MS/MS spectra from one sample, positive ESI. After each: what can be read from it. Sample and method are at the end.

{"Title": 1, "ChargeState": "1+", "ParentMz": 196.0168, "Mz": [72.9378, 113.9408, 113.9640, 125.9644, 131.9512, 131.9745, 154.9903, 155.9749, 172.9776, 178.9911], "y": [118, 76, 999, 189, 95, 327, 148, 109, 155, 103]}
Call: Likely inorganic or metal-containing ion. Eluted at 15.3 min.

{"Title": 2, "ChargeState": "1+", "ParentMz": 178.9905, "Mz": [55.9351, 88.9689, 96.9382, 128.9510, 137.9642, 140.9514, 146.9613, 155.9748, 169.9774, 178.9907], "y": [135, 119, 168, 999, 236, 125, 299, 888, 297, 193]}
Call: Likely inorganic or metal-containing ion. Eluted at 15.2 min.

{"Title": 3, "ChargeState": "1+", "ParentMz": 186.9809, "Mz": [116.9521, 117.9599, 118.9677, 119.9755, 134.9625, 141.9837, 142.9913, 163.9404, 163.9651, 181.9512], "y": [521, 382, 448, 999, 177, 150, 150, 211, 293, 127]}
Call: Likely inorganic or metal-containing ion. Eluted at 15.3 min.

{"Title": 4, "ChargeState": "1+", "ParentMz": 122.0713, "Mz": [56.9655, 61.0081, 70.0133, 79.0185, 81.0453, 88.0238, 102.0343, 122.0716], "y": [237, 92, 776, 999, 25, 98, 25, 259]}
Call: Tentative composition C6H8N3+. Possibly formed in the source. Much of the strong signal is not assigned to this ion. Eluted at 15.2 min.

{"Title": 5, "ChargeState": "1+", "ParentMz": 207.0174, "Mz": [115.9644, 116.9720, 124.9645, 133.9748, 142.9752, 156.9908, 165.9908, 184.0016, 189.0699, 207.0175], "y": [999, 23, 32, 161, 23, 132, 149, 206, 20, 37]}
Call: Likely inorganic or metal-containing ion. Eluted at 15.4 min.

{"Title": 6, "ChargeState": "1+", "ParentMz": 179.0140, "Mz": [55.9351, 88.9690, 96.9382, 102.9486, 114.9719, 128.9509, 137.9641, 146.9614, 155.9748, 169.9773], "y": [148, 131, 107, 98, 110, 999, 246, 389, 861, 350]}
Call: Likely inorganic or metal-containing ion. Eluted at 15.3 min.

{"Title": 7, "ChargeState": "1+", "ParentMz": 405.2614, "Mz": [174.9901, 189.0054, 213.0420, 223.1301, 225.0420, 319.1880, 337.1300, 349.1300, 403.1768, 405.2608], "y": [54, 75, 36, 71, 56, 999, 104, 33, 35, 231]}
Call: Ion C22H38NaO5+, likely [M+Na]+ of C22H38O5; structure open. Eluted at 15.4 min.

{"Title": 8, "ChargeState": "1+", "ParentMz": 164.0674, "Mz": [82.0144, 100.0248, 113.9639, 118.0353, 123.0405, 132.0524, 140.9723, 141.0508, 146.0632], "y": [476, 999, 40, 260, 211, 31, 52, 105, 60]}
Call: Reads as magnesium adduct ion (MgC6H10N3O+). Eluted at 15.3 min.

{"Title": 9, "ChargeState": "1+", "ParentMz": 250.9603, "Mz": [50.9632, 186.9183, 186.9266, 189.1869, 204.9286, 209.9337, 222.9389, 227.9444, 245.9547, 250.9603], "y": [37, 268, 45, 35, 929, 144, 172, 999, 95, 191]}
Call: Likely inorganic or metal-containing ion. Eluted at 15.2 min.

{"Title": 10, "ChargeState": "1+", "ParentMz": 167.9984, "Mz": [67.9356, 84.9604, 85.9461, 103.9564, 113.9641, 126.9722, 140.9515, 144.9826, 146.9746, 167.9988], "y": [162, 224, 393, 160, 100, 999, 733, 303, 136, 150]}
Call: Likely inorganic or metal-containing ion. Eluted at 15.3 min.

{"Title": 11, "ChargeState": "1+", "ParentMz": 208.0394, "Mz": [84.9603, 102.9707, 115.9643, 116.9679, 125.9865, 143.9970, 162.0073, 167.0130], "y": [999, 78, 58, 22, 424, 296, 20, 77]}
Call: Reads as calcium adduct ion (CaC7H10N3O2+). Eluted at 15.3 min.

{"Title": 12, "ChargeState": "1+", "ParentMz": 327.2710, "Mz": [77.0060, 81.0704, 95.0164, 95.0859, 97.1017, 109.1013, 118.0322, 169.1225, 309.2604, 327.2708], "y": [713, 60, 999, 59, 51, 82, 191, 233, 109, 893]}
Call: Fragments with one fitting formula: 109.1013 C8H13+, 95.0859 C7H11+, 81.0704 C6H9+. Eluted at 15.3 min.

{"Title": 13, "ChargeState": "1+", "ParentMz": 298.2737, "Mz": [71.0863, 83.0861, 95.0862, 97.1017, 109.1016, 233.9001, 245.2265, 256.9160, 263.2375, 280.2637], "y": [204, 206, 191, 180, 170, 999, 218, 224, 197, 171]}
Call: Mass differences fit H2O to 280.2637, H2O + NH3 to 263.2375. Ion formula C18H36NO2+; adduct and structure open. Eluted at 15.4 min.

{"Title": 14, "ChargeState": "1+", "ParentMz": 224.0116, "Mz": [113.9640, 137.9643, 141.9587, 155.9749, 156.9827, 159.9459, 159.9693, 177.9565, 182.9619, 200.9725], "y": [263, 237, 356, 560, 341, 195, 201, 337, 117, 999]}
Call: Likely inorganic or metal-containing ion. Eluted at 15.3 min.

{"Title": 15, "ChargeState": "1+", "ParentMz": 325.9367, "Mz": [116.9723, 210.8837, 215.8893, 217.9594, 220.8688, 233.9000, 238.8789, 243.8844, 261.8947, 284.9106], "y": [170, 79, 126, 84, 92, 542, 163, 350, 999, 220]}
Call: Likely inorganic or metal-containing ion. Eluted at 15.3 min.

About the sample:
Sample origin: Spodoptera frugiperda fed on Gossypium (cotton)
Acquired on: Q Exactive
Preparation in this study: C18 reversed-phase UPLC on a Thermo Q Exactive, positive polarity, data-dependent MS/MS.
Material: larval midgut content
Method: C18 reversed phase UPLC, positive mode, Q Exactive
Project: Massive Cotton pos gutcontent faeces
